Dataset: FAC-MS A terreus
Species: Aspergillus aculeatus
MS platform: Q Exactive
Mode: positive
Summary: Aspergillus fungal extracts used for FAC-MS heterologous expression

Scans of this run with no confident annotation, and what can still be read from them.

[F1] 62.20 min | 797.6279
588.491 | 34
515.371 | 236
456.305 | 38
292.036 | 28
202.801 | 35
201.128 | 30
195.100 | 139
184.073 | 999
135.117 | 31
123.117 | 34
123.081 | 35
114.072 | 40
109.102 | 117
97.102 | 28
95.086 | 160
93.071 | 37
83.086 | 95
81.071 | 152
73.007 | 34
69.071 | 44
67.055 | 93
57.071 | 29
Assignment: Small ions: 109.102 C8H13+, 95.086 C7H11+, 83.086 C6H11+, 81.071 C6H9+, 67.055 C5H7+.

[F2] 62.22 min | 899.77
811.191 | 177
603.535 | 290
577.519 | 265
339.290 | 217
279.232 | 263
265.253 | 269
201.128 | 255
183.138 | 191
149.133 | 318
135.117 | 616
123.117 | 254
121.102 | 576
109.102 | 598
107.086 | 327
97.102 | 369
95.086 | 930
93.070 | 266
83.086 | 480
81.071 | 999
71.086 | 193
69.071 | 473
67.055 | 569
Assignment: Small ions: 149.133 C11H17+, 123.117 C9H15+, 121.102 C9H13+, 109.102 C8H13+, 107.086 C8H11+, 97.102 C7H13+, 95.086 C7H11+, 93.070 C7H9+, 83.086 C6H11+, 81.071 C6H9+, 71.086 C5H11+, 69.071 C5H9+, 67.055 C5H7+.

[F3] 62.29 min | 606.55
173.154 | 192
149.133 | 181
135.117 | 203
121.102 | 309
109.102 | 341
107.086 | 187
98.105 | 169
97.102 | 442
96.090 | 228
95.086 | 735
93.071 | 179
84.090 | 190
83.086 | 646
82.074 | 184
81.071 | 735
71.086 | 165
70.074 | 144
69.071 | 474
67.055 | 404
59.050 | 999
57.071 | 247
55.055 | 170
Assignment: Small ions: 149.133 C11H17+, 121.102 C9H13+, 109.102 C8H13+, 107.086 C8H11+, 97.102 C7H13+, 95.086 C7H11+, 93.071 C7H9+, 83.086 C6H11+, 81.071 C6H9+, 71.086 C5H11+, 69.071 C5H9+, 67.055 C5H7+, 59.050 C3H7O+, 57.071 C4H9+, 55.055 C4H7+.

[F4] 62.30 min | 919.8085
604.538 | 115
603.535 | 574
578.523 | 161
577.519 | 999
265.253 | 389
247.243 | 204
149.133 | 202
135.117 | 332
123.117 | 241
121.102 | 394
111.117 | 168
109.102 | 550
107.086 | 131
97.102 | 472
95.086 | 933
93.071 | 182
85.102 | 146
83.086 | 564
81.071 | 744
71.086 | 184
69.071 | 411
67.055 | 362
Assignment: Small ions: 149.133 C11H17+, 123.117 C9H15+, 121.102 C9H13+, 111.117 C8H15+, 109.102 C8H13+, 107.086 C8H11+, 97.102 C7H13+, 95.086 C7H11+, 93.071 C7H9+, 85.102 C6H13+, 83.086 C6H11+, 81.071 C6H9+, 71.086 C5H11+, 69.071 C5H9+, 67.055 C5H7+.

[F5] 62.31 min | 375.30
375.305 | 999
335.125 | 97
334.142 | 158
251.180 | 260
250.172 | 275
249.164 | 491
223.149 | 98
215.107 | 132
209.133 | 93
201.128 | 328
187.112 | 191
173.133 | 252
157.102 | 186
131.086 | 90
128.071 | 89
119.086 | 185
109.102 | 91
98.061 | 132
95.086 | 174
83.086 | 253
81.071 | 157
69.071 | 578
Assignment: Small ions: 157.102 C12H13+, 131.086 C10H11+, 128.071 C6H10NO2+, 119.086 C9H11+, 109.102 C8H13+, 98.061 C5H8NO+, 95.086 C7H11+, 83.086 C6H11+, 81.071 C6H9+, 69.071 C5H9+.

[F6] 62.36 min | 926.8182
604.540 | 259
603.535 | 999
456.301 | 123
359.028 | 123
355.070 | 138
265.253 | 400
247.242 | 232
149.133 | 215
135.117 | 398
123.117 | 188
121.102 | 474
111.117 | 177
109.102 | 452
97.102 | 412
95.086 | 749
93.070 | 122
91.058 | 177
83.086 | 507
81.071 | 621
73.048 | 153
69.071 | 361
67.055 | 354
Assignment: Small ions: 149.133 C11H17+, 123.117 C9H15+, 121.102 C9H13+, 111.117 C8H15+, 109.102 C8H13+, 97.102 C7H13+, 95.086 C7H11+, 93.070 C7H9+, 83.086 C6H11+, 81.071 C6H9+, 69.071 C5H9+, 67.055 C5H7+. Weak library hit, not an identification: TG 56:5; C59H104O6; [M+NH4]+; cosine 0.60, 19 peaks.

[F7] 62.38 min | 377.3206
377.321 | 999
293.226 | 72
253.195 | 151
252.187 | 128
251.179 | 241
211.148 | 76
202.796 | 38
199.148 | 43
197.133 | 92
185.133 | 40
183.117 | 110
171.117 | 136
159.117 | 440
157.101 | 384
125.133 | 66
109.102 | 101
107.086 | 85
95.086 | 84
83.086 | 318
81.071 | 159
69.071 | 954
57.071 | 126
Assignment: Small ions: 159.117 C12H15+, 157.101 C12H13+, 125.133 C9H17+, 109.102 C8H13+, 107.086 C8H11+, 95.086 C7H11+, 83.086 C6H11+, 81.071 C6H9+, 69.071 C5H9+, 57.071 C4H9+.

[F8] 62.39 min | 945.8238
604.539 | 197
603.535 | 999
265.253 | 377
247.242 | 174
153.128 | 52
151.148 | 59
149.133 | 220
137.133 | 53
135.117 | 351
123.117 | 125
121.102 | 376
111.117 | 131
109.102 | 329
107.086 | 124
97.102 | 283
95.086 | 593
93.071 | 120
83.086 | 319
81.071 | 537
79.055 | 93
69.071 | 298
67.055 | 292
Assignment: Small ions: 151.148 C11H19+, 149.133 C11H17+, 137.133 C10H17+, 123.117 C9H15+, 121.102 C9H13+, 111.117 C8H15+, 109.102 C8H13+, 107.086 C8H11+, 97.102 C7H13+, 95.086 C7H11+, 93.071 C7H9+, 83.086 C6H11+, 81.071 C6H9+, 79.055 C6H7+, 69.071 C5H9+, 67.055 C5H7+.

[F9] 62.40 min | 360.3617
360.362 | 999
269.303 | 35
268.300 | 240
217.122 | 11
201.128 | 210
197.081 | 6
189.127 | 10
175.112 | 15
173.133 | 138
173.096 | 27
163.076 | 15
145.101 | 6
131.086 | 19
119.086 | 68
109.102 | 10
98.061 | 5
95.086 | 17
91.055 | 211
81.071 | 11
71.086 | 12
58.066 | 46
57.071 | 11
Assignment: Small ions: 131.086 C10H11+, 119.086 C9H11+, 95.086 C7H11+, 91.055 C7H7+, 71.086 C5H11+, 58.066 C3H8N+.

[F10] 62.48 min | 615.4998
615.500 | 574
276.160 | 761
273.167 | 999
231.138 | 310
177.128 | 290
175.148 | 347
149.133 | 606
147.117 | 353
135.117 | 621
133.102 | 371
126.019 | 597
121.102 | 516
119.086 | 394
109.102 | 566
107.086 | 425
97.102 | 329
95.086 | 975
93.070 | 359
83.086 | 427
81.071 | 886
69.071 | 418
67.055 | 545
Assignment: Small ions: 149.133 C11H17+, 147.117 C11H15+, 133.102 C10H13+, 126.019 C5H4NO3+, 121.102 C9H13+, 119.086 C9H11+, 109.102 C8H13+, 107.086 C8H11+, 97.102 C7H13+, 95.086 C7H11+, 93.070 C7H9+, 83.086 C6H11+, 81.071 C6H9+, 69.071 C5H9+, 67.055 C5H7+.

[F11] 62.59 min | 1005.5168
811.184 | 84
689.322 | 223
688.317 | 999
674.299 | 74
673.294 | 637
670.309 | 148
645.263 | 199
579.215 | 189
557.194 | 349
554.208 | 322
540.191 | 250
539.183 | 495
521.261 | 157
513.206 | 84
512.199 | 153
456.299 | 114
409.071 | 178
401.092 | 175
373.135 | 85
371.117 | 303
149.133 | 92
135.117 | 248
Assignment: Small ions: 149.133 C11H17+.

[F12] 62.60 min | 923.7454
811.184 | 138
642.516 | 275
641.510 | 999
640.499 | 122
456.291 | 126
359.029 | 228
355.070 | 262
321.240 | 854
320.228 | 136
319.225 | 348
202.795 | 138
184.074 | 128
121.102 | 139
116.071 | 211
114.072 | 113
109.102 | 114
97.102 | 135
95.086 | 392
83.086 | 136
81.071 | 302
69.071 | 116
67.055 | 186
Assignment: Small ions: 121.102 C9H13+, 116.071 C5H10NO2+, 109.102 C8H13+, 97.102 C7H13+, 95.086 C7H11+, 83.086 C6H11+, 81.071 C6H9+, 69.071 C5H9+, 67.055 C5H7+.

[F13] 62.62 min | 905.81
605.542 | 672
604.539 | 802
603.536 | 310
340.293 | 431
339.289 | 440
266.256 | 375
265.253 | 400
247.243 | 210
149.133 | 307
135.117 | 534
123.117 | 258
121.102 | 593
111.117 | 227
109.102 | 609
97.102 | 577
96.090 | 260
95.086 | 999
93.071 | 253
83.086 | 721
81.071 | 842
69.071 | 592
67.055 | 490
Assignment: Small ions: 149.133 C11H17+, 123.117 C9H15+, 121.102 C9H13+, 111.117 C8H15+, 109.102 C8H13+, 97.102 C7H13+, 95.086 C7H11+, 93.071 C7H9+, 83.086 C6H11+, 81.071 C6H9+, 69.071 C5H9+, 67.055 C5H7+.

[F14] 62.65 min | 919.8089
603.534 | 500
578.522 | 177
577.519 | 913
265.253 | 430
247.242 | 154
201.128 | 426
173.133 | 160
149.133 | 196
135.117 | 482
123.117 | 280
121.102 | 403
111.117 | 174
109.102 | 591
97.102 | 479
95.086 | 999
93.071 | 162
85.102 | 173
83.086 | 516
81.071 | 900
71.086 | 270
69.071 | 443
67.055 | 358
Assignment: Small ions: 149.133 C11H17+, 123.117 C9H15+, 121.102 C9H13+, 111.117 C8H15+, 109.102 C8H13+, 97.102 C7H13+, 95.086 C7H11+, 93.071 C7H9+, 85.102 C6H13+, 83.086 C6H11+, 81.071 C6H9+, 71.086 C5H11+, 69.071 C5H9+, 67.055 C5H7+.

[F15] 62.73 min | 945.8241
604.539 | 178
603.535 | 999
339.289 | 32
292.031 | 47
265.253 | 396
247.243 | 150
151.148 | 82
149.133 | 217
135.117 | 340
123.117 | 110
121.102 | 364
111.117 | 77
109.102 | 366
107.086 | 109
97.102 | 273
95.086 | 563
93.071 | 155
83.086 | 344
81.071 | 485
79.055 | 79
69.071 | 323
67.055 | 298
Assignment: Small ions: 151.148 C11H19+, 149.133 C11H17+, 123.117 C9H15+, 121.102 C9H13+, 111.117 C8H15+, 109.102 C8H13+, 107.086 C8H11+, 97.102 C7H13+, 95.086 C7H11+, 93.071 C7H9+, 83.086 C6H11+, 81.071 C6H9+, 79.055 C6H7+, 69.071 C5H9+, 67.055 C5H7+.
